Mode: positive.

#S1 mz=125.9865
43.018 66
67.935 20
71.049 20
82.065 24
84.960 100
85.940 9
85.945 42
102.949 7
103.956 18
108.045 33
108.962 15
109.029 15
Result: Likely inorganic or metal-containing ion. Confidence 0.80. Elutes at 112 s. CE 30.

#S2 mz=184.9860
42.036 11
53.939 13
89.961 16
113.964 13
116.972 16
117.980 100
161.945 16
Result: Likely inorganic or metal-containing ion. Confidence 0.65. The spectrum may be mixed. Elutes at 113 s. CE 30.

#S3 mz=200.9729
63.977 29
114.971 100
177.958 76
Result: Likely inorganic or metal-containing ion. This scan alone may not settle the call. Confidence 0.78. Elutes at 112 s. CE 30.

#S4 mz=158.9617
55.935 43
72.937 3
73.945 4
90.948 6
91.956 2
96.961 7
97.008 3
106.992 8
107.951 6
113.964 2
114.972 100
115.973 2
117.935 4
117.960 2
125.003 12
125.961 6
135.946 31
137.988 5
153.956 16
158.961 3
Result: Likely inorganic or metal-containing ion. Confidence 0.80. Elutes at 112 s. CE 30.

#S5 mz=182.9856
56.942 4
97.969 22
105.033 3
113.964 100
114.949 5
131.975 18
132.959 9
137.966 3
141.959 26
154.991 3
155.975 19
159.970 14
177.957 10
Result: Likely inorganic or metal-containing ion. Confidence 0.80. Elutes at 113 s. CE 30.

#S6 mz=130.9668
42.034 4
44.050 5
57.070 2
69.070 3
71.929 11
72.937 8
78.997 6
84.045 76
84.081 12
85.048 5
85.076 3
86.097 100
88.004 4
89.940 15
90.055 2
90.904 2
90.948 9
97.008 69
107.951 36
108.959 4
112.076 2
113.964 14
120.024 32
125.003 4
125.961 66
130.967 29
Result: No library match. No confident formula. Elutes at 112 s. CE 30.

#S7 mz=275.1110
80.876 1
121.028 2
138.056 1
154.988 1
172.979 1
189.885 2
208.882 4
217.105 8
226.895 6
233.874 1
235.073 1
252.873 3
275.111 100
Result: Ion formula probably C10H20NaO7+. This scan alone may not settle the call. Elutes at 113 s. CE 30.

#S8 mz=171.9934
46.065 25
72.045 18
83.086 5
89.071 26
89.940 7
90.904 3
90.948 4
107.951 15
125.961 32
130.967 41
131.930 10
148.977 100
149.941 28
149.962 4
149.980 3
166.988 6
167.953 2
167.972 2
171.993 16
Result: Likely inorganic or metal-containing ion. Confidence 0.80. Elutes at 112 s. CE 30.

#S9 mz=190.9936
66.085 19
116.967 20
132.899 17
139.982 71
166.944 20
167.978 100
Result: Likely inorganic or metal-containing ion. Confidence 0.80. Elutes at 112 s. CE 30.

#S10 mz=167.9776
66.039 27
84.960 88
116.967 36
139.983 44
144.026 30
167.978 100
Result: Likely inorganic or metal-containing ion. Confidence 0.65. Elutes at 111 s. CE 30.

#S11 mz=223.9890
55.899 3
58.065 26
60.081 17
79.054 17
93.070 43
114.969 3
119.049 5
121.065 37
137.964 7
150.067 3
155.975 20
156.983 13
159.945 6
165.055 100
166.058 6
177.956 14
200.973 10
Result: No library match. No confident formula. The spectrum may be mixed. Elutes at 113 s. CE 30.

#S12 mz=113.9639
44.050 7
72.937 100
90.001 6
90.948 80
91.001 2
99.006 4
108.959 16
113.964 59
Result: Reads as iron adduct ion (FeC2H4NO+). Confidence 0.97. Elutes at 113 s. CE 30.

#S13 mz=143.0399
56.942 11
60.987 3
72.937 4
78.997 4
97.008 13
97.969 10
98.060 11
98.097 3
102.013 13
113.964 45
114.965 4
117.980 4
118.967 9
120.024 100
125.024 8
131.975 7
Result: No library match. No confident formula. Low-mass fragments fit 98.060 C5H8NO+. The spectrum may be mixed. Elutes at 111 s. CE 30.

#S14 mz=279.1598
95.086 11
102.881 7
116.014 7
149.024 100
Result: Ion C16H23O4+, likely [M+H]+ of C16H22O4; structure open. Class: Benzene and substituted derivatives. Confidence 0.86. Elutes at 111 s. CE 30.
Peak assignments: 95.086 = C7H11+; 149.024 = C8H5O3+
Ranked candidates for C16H22O4 [M+H]+: 30% Dibutyl phthalate, CCCCOC(=O)c1ccccc1C(=O)OCCCC; 4% Diisobutyl phthalate, CC(C)COC(=O)c1ccccc1C(=O)OCC(C)C; 4% Octyl hydrogen phthalate, CCCCCCCCOC(=O)c1ccccc1C(=O)O; 62% not listed

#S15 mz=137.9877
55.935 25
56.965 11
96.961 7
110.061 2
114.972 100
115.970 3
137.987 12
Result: Likely inorganic or metal-containing ion. Confidence 0.80. Elutes at 112 s. CE 30.

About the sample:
Mass spectrometer: Thermo Orbitrap Exploris 120
This injection: group: thermophile; treatment: thermophilic isolate inoculated, 55 C for 48 hours; strain: isolate FR1; method: positive ion mode; material: sterilized milk culture; chromatography: Reversed phase; ACQUITY UPLC HSS T3 (150 x 2.1mm,1.8um)
Study: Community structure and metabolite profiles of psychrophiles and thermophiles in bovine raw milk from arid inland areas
